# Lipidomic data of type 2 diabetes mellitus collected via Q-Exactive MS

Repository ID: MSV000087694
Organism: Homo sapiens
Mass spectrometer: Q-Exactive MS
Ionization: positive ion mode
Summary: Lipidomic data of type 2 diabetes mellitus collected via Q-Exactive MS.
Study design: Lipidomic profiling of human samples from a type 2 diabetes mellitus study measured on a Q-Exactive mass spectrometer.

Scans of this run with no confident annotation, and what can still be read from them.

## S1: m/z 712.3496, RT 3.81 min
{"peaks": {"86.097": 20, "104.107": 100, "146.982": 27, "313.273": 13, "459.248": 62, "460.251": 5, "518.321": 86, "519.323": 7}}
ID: Small ions: 104.107 C5H14NO+, 86.097 C5H12N+.

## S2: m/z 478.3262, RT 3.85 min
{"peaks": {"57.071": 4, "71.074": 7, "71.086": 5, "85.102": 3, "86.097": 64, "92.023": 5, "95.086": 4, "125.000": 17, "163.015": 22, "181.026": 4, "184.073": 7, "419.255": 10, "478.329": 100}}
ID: Mass differences fit C3H9N to 419.255. Small ions: 95.086 C7H11+, 86.097 C5H12N+, 85.102 C6H13+, 71.086 C5H11+.

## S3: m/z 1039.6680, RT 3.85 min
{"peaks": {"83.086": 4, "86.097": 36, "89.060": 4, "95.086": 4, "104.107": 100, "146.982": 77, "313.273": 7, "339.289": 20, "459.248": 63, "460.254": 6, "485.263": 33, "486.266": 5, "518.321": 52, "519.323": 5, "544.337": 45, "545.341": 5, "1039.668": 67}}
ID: Small ions: 104.107 C5H14NO+, 86.097 C5H12N+.

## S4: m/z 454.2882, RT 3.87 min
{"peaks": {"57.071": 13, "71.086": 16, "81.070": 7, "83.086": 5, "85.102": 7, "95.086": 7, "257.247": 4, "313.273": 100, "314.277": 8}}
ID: Small ions: 95.086 C7H11+, 85.102 C6H13+, 81.070 C6H9+, 71.086 C5H11+.

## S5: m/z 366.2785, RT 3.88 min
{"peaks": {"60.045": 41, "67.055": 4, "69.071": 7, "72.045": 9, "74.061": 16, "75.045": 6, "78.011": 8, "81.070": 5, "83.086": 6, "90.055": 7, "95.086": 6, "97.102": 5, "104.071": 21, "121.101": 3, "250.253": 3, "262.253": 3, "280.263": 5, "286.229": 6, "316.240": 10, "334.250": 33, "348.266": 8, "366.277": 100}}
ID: Small ions: 121.101 C9H13+, 104.071 C4H10NO2+, 97.102 C7H13+, 95.086 C7H11+, 90.055 C3H8NO2+, 83.086 C6H11+, 81.070 C6H9+, 75.045 C3H7O2+, 74.061 C3H8NO+, 72.045 C3H6NO+, 69.071 C5H9+, 67.055 C5H7+.

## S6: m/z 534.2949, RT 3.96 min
{"peaks": {"86.097": [23, "C5H12N+"], "104.107": [100, "C5H14NO+"], "119.086": [12, "C9H11+"], "120.089": 8, "433.153": 8, "475.222": [21, "C21H41KO7P+ (C3H9N lost)"], "534.295": [52, "C24H50KNO7P+ precursor"]}}
ID: Likely the lipid LPC 16:0 (C24H50NO7P, [M+K]+). Confidence 0.82.

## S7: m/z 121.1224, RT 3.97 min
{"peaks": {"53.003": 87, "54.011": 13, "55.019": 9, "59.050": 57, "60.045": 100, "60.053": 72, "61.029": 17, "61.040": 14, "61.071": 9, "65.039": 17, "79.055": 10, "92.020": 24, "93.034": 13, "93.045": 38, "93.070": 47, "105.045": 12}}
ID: No annotation.

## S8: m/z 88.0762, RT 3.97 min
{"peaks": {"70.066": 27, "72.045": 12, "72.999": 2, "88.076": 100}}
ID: Mass differences fit H2O to 70.066. Small ions: 72.045 C3H6NO+, 70.066 C4H8N+.

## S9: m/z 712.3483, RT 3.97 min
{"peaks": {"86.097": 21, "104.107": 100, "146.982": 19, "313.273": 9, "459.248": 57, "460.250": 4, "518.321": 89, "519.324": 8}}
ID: Small ions: 104.107 C5H14NO+, 86.097 C5H12N+.

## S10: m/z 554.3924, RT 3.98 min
{"peaks": {"60.081": [4, "C3H10N+"], "86.097": [21, "C5H12N+"], "104.107": [71, "C5H14NO+"], "125.000": [9, "C2H6O4P+"], "184.073": [100, "C5H15NO4P+"], "478.332": 6, "496.339": [69, "C24H51NO7P+ (C2H6N2 lost)"], "497.344": 7}}
ID: Ion C26H57N3O7P+, likely [M+NH4]+ of C26H53N2O7P; structure open. Confidence 0.72.

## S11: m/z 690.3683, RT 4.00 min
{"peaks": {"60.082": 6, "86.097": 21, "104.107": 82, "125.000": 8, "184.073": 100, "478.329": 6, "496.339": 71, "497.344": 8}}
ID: Small ions: 104.107 C5H14NO+, 86.097 C5H12N+.

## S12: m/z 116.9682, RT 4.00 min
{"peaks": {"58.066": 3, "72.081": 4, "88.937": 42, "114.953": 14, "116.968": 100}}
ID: Reads as inorganic or metal-containing ion. Confidence 0.80.

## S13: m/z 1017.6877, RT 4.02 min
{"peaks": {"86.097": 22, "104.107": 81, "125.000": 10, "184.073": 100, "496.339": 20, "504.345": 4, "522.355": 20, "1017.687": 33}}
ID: Small ions: 104.107 C5H14NO+, 86.097 C5H12N+.

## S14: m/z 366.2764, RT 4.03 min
{"peaks": {"60.045": [28, "C2H6NO+"], "67.055": [6, "C5H7+"], "69.071": [7, "C5H9+"], "74.061": [11, "C3H8NO+"], "78.011": [9, "C2H5ClN+"], "81.070": [11, "C6H9+"], "85.102": [6, "C6H13+"], "92.022": 32, "95.086": [19, "C7H11+"], "104.071": [10, "C4H10NO2+"], "105.070": [6, "C8H9+"], "108.021": [8, "C3H7ClNO+"], "109.101": [9, "C8H13+"], "121.101": [6, "C9H13+"], "149.059": 6, "189.129": 5, "291.214": 6, "316.240": [5, "C18H35ClNO+ (CH6O2 lost)"], "334.250": 30, "345.873": 5, "348.263": 7, "366.276": [100, "C19H41ClNO3+ precursor"]}}
ID: Best ion formula, uncertain: C19H41ClNO3+. This scan alone may not settle the call. Confidence 0.71.

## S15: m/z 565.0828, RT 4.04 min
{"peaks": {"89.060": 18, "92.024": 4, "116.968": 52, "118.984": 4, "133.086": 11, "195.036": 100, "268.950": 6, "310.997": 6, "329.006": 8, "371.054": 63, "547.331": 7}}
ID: Small ions: 133.086 C6H13O3+, 89.060 C4H9O2+.
